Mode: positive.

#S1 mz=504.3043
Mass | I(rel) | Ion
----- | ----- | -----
81.0737 | 119 | 
95.0863 | 130 | C7H11+
97.0991 | 106 | 
107.0865 | 105 | 
111.1169 | 126 | C8H15+
117.0955 | 85 | 
123.1143 | 126 | 
125.1140 | 124 | 
126.0809 | 117 | 
129.0534 | 87 | 
139.0026 | 117 | 
139.1105 | 128 | 
155.0118 | 108 | 
158.8972 | 99 | 
176.9903 | 92 | 
195.0009 | 81 | 
222.1313 | 83 | 
237.2193 | 92 | C14H30NaO+
251.0329 | 106 | 
252.2374 | 87 | 
267.2614 | 105 | 
269.9720 | 105 | 
280.9545 | 90 | 
293.2759 | 94 | 
321.2335 | 92 | 
321.3155 | 81 | C22H41O+
336.3206 | 267 | 
340.3241 | 150 | 
342.3090 | 83 | 
362.2775 | 83 | 
367.3199 | 999 | C21H44NaO3+
385.0731 | 123 | 
460.2558 | 105 | 
461.2605 | 298 | 
462.2753 | 101 | 
463.2630 | 81 | 
-> A weak lead: LPE 18:0, C23H48NO7P, [M+Na]+. A better scan would help confirm this. Confidence 0.58. RT 7.6 min.

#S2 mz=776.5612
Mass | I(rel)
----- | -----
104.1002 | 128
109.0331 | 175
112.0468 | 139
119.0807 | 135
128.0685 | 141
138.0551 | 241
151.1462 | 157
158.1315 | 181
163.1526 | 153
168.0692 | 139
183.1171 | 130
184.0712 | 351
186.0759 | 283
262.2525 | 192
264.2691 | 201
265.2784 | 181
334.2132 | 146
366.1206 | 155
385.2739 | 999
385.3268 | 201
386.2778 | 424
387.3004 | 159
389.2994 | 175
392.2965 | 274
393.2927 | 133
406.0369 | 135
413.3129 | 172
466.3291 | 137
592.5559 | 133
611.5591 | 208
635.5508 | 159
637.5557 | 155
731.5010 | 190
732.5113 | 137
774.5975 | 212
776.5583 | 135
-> Ion formula probably C45H79NO7P+. A better scan would help confirm this. RT 7.7 min.

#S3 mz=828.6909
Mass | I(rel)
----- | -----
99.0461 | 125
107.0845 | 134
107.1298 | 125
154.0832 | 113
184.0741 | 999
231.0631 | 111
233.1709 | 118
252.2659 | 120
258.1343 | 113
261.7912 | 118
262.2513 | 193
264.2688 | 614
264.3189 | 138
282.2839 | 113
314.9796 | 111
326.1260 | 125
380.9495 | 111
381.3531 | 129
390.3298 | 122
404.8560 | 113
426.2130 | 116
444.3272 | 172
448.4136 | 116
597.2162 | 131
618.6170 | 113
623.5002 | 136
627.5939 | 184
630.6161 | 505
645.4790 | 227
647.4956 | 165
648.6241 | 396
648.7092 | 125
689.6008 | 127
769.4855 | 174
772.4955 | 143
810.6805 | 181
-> Precursor loses H2O to 810.6805. No confident formula. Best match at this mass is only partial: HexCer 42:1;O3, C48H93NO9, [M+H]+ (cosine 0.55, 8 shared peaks). RT 8.2 min.

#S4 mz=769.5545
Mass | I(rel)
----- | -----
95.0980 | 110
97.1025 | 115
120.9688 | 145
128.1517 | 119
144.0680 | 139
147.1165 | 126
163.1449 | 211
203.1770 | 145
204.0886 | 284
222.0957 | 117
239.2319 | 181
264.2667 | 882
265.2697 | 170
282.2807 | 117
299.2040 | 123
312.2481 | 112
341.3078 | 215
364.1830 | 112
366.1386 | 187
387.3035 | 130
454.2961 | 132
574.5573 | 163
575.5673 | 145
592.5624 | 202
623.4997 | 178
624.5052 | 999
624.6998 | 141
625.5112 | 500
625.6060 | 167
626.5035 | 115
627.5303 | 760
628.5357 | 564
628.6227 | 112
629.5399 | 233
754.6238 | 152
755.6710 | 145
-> Precursor loses C2H8NO4P to 628.5357, C6H10O4 to 623.4997. Small ions: 147.1165 C11H15+. No confident formula. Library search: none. RT 8.2 min.

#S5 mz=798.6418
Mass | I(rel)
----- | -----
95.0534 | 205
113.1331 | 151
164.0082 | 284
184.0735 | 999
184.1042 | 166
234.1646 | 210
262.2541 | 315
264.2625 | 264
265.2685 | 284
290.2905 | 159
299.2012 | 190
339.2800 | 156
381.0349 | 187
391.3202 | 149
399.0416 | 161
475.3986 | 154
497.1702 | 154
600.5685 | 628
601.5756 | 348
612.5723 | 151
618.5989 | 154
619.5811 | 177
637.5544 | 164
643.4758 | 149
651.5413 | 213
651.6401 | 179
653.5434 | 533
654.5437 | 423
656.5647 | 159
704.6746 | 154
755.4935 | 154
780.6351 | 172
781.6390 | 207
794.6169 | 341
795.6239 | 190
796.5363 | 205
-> Precursor loses H2O to 780.6351. Small ions: 113.1331 C8H17+. No confident formula. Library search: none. RT 8.8 min.

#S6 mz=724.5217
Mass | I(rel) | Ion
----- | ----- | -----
87.0459 | 150 | 
99.0756 | 123 | 
121.1024 | 106 | 
145.0837 | 223 | 
164.0097 | 277 | 
175.1340 | 123 | 
189.1590 | 112 | 
203.1268 | 212 | C10H19O4+
203.1702 | 137 | 
229.1419 | 114 | C10H22NaO4+
233.2252 | 171 | 
287.1841 | 123 | 
293.9252 | 112 | 
313.1790 | 108 | 
316.2081 | 239 | 
339.2883 | 999 | 
341.2999 | 119 | 
361.2651 | 181 | 
362.2718 | 112 | 
364.2678 | 127 | 
390.2777 | 291 | 
399.2316 | 121 | C21H36O5P+
513.8980 | 102 | 
580.5207 | 133 | 
583.5156 | 106 | 
584.5059 | 112 | 
585.5236 | 183 | C37H70NaO3+
586.5229 | 100 | 
587.5406 | 381 | 
588.5466 | 117 | 
659.7680 | 100 | 
685.4369 | 194 | 
686.4366 | 144 | 
687.4552 | 117 | 
721.4469 | 144 | 
724.5172 | 244 | C39H76NNaO7P+ precursor
-> A weak lead: PE O-34:2, C39H76NO7P, [M+Na]+. Another ion of the same compound would help confirm this. Confidence 0.65. RT 10.3 min.

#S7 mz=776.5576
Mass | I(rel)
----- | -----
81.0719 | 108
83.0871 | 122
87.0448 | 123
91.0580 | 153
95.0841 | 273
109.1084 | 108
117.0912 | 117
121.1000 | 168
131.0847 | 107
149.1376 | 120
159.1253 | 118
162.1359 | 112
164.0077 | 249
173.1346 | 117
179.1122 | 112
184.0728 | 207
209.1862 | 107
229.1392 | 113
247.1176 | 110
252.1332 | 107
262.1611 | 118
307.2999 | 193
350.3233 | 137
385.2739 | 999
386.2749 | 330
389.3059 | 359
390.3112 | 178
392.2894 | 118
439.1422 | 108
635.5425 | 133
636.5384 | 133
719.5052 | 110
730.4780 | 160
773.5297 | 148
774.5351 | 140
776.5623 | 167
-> Ion formula probably C45H79NO7P+. RT 10.7 min.

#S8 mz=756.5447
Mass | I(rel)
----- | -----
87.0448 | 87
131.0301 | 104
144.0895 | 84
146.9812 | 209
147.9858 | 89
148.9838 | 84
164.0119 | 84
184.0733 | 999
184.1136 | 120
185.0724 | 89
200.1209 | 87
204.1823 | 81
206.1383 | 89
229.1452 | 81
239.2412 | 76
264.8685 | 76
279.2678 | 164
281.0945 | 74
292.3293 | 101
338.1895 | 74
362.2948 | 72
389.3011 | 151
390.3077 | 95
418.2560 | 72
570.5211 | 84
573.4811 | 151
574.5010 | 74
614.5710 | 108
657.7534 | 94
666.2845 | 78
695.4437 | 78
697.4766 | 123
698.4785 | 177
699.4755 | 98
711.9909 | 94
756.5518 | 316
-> Small ions: 87.0448 C4H7O2+. No confident formula. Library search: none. RT 11.1 min.

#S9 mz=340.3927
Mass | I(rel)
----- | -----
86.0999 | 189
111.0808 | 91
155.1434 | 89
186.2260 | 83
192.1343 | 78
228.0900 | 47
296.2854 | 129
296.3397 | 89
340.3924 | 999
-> Small ions: 111.0808 C7H11O+. No confident formula. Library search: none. RT 11.1 min.

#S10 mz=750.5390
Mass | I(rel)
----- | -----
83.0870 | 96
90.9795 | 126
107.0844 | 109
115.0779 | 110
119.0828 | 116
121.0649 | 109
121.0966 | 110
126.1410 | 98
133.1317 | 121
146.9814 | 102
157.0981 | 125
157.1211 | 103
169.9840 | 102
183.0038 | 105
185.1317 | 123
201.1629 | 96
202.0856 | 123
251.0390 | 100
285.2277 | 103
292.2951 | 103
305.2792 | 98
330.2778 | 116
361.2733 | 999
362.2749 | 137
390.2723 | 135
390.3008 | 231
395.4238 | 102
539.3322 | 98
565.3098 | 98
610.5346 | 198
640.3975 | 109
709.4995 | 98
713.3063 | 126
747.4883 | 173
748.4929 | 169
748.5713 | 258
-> Ion formula probably C43H77NO7P+. RT 11.2 min.

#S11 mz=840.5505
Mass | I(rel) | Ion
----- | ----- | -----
91.0557 | 69 | 
93.0695 | 77 | C7H9+
95.0940 | 92 | 
97.0972 | 66 | 
105.0707 | 78 | C8H9+
107.0865 | 77 | C8H11+
123.1187 | 72 | 
124.9362 | 79 | 
133.0997 | 128 | 
134.0969 | 73 | C9H12N+
137.1364 | 77 | 
145.1006 | 73 | C11H13+
146.1109 | 85 | 
184.0785 | 72 | 
185.0994 | 66 | 
185.1373 | 68 | 
190.0214 | 78 | 
197.1345 | 92 | 
203.1800 | 69 | C15H23+
229.1422 | 69 | C12H21O4+
237.8074 | 100 | 
267.2126 | 80 | 
316.2049 | 74 | 
359.3135 | 73 | C21H43O4+
385.2859 | 72 | C22H42O3P+
487.2921 | 69 | 
530.3191 | 73 | 
531.3250 | 81 | C31H48O5P+
651.5311 | 106 | 
698.5768 | 73 | 
699.5342 | 999 | C47H71O4+
700.5363 | 751 | 
701.1694 | 67 | 
701.5474 | 199 | C47H73O4+
837.5289 | 129 | 
840.5562 | 142 | C49H79NO8P+ precursor
-> Ion formula probably C49H79NO8P+. Likely class: Glycerophospholipids. Confidence 0.74. RT 11.8 min.

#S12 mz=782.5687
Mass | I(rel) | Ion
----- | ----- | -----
79.0549 | 206 | C6H7+
87.0433 | 154 | C4H7O2+
87.1082 | 80 | 
101.0982 | 224 | 
146.9866 | 163 | 
147.1334 | 230 | 
157.1231 | 92 | C9H17O2+
184.0721 | 999 | 
184.0974 | 71 | C9H14NO3+
341.3039 | 166 | C21H41O3+
359.3625 | 114 | 
362.2851 | 154 | C26H36N+
389.3155 | 191 | C22H46O3P+
390.2786 | 135 | 
390.3257 | 227 | 
393.2969 | 123 | 
465.3361 | 188 | 
551.4909 | 120 | 
599.4894 | 111 | 
599.5228 | 332 | 
600.4946 | 105 | 
626.5396 | 197 | 
627.5202 | 132 | 
639.5784 | 108 | 
641.5103 | 230 | 
645.4586 | 111 | 
721.4850 | 108 | 
723.4894 | 65 | 
724.4888 | 203 | C40H71NO8P+
737.4949 | 95 | 
778.4659 | 105 | 
778.5626 | 49 | 
779.3369 | 132 | 
779.4202 | 200 | 
782.5600 | 114 | C44H81NO8P+ precursor
-> Likely the lipid PC 36:4 (C44H80NO8P, [M+H]+). Confidence 0.74. RT 12.1 min.

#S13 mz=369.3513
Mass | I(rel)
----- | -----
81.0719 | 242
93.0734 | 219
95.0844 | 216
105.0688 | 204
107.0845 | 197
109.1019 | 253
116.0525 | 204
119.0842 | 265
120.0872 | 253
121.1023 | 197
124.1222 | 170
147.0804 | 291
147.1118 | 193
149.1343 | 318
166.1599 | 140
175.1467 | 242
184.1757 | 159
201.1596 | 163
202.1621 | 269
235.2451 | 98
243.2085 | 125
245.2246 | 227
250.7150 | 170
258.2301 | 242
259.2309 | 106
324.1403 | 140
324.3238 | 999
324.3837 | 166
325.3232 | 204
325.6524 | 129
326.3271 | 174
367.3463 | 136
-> Small ions: 166.1599 C11H20N+, 147.1118 C6H15N2O2+, 109.1019 C8H13+. No confident formula. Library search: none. RT 12.1 min.

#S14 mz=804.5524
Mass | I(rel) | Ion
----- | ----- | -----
119.0851 | 127 | C9H11+
121.1001 | 112 | 
123.0901 | 115 | 
143.0939 | 105 | 
146.9824 | 253 | 
157.1220 | 100 | C9H17O2+
175.1308 | 98 | 
184.0327 | 117 | 
184.0746 | 999 | 
207.1357 | 120 | 
247.2428 | 126 | C18H31+
262.1676 | 100 | 
264.2704 | 101 | 
291.2229 | 86 | 
297.2784 | 100 | C19H37O2+
320.2048 | 87 | 
329.1484 | 131 | 
336.1966 | 93 | C22H26NO2+
356.2192 | 110 | C15H35NO6P+
417.2526 | 84 | 
461.1306 | 89 | 
526.2881 | 105 | 
533.3344 | 86 | 
534.4276 | 93 | 
548.3073 | 100 | 
563.3271 | 110 | 
601.5109 | 164 | 
621.4900 | 199 | C41H65O4+
652.5485 | 120 | 
663.5065 | 87 | 
725.0456 | 94 | 
745.4752 | 320 | 
746.4708 | 129 | C42H69NO8P+
747.6246 | 87 | 
749.5120 | 148 | C43H74O8P+
804.5448 | 407 | C46H79NO8P+ precursor
-> Likely the lipid PC 38:7 (C46H78NO8P, [M+H]+). Confidence 0.74. RT 13.1 min.

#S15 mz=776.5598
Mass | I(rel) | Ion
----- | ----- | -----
54.9295 | 144 | 
91.0540 | 146 | C7H7+
93.0734 | 153 | 
105.0700 | 164 | C8H9+
107.0928 | 137 | 
117.0655 | 130 | 
121.1045 | 150 | 
144.0634 | 132 | 
146.0049 | 155 | 
163.1654 | 162 | 
179.9861 | 177 | 
184.0753 | 573 | 
189.1621 | 186 | 
236.9226 | 144 | 
263.2568 | 137 | 
275.0946 | 144 | C18H13NO2+•
307.3048 | 189 | 
312.2797 | 135 | 
327.2256 | 146 | 
385.2722 | 999 | 
386.2737 | 418 | 
387.2834 | 265 | 
388.2723 | 148 | 
389.3074 | 478 | 
390.2947 | 135 | 
392.2934 | 195 | 
546.5170 | 132 | 
602.5086 | 159 | 
611.5457 | 213 | 
635.5311 | 249 | 
637.5598 | 332 | 
637.6047 | 137 | 
639.5763 | 150 | 
674.8970 | 153 | 
731.4970 | 258 | C43H72O7P+
774.5496 | 173 | 
-> Ion formula probably C45H79NO7P+. Likely class: Glycerophospholipids. Confidence 0.80. RT 13.3 min.

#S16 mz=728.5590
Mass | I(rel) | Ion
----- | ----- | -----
77.1104 | 89 | 
109.1042 | 108 | 
121.1001 | 87 | 
125.0030 | 92 | 
134.9501 | 108 | 
135.1210 | 78 | 
145.1044 | 77 | 
146.9841 | 107 | C4H4O4P+
153.1274 | 90 | C10H17O+
184.0732 | 999 | 
185.0806 | 78 | C9H13O4+
203.1867 | 87 | 
247.2460 | 86 | 
264.2737 | 78 | 
269.1856 | 87 | 
270.2271 | 77 | 
291.2905 | 95 | 
305.2890 | 116 | 
310.9007 | 86 | 
312.3675 | 95 | 
322.8355 | 89 | 
339.2896 | 628 | C21H39O3+
340.2896 | 180 | 
362.2740 | 114 | 
364.2630 | 134 | 
366.0218 | 80 | 
374.8904 | 83 | 
390.2757 | 143 | C20H41NO4P+
391.2725 | 96 | 
525.2720 | 92 | 
574.5931 | 101 | C39H76NO+
586.5161 | 114 | 
587.5411 | 137 | C39H71O3+
588.5380 | 80 | C38H70NO3+
589.5508 | 83 | 
711.6149 | 89 | 
-> Ion formula probably C41H79NO7P+. Likely class: Glycerophospholipids. Confidence 0.57. RT 13.3 min.

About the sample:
Sample origin: Mus musculus
Acquired on: maXis
Preparation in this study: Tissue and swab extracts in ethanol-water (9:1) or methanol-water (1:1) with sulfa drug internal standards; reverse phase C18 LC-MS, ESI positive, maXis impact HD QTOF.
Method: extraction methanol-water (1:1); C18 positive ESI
Health: healthy
Extract: methanol-water (1:1)
Genotype: germ free
Sex: female
Title: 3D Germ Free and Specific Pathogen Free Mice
